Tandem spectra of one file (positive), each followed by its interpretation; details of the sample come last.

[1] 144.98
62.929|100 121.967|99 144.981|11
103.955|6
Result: Likely inorganic or metal-containing ion. Estimated probability 0.80. Elutes at 19.3 min.

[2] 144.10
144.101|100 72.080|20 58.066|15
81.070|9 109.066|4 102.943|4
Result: Small ions: 81.070 C6H9+, 72.080 C4H10N+. Formula: undetermined. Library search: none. Elutes at 19.2 min.

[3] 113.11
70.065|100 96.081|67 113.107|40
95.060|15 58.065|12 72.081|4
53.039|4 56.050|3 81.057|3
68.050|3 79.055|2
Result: Formula: undetermined. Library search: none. Elutes at 19.4 min.

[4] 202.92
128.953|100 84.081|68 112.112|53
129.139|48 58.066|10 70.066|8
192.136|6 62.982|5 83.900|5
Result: Formula: undetermined. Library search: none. Elutes at 19.2 min.

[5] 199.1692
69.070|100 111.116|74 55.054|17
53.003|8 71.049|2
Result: Small ions: 69.070 C5H9+, 55.054 C4H7+. Formula: undetermined. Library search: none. Elutes at 19.3 min.

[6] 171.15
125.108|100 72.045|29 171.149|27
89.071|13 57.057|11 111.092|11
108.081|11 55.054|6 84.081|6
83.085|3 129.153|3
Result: Small ions: 125.108 C7H13N2+, 111.092 C6H11N2+, 89.071 C3H9N2O+, 84.081 C5H10N+, 72.045 C3H6NO+, 55.054 C4H7+. Formula: undetermined. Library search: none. Elutes at 19.4 min.

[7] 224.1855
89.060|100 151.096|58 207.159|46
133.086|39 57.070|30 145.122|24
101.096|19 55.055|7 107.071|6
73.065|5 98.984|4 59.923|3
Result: Formula: undetermined. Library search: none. Elutes at 19.3 min.

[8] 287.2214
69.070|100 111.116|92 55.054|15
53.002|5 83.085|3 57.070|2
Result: Small ions: 69.070 C5H9+, 55.054 C4H7+. Formula: undetermined. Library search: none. Elutes at 19.3 min.

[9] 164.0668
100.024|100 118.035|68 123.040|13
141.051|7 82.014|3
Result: Probably not a sample metabolite as such: magnesium adduct ion, MgC6H10N3O+. Estimated probability 0.56. Elutes at 19.6 min.

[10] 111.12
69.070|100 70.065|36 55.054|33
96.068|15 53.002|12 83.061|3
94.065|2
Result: Formula: undetermined. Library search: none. Elutes at 19.4 min.

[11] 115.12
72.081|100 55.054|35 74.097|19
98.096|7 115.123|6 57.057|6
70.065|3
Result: Formula: undetermined. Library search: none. Elutes at 19.4 min.

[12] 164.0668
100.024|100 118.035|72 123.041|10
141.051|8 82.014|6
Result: Probably not a sample metabolite as such: magnesium adduct ion, MgC6H10N3O+. Estimated probability 0.56. Elutes at 19.3 min.

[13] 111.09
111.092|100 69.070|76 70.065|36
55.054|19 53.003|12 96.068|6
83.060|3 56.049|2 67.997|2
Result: Small ions: 70.065 C4H8N+, 69.070 C5H9+, 55.054 C4H7+. Formula: undetermined. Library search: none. Elutes at 19.4 min.

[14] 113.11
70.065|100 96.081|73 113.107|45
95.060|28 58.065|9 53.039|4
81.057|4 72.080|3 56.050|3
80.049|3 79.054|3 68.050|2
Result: Formula: undetermined. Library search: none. Elutes at 19.2 min.

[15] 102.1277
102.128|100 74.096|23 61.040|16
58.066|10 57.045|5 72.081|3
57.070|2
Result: Small ions: 74.096 C4H12N+, 72.081 C4H10N+, 58.066 C3H8N+. Formula: undetermined. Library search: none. Elutes at 19.5 min.

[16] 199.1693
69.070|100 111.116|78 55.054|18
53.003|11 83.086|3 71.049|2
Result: Small ions: 111.116 C8H15+, 69.070 C5H9+, 55.054 C4H7+. Formula: undetermined. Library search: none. Elutes at 19.5 min.

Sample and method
Species: Homo sapiens
Mass spectrometer: Q Exactive
Study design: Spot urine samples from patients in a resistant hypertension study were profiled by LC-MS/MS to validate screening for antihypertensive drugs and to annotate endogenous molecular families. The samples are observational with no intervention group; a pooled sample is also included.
Material: urine
Clinical group: resistant hypertension patients
Method: pHILIC, Q Exactive, positive mode MS/MS
Smoking: NonSmoker
Extract: chloroform/methanol/water (1:3:1)
Study: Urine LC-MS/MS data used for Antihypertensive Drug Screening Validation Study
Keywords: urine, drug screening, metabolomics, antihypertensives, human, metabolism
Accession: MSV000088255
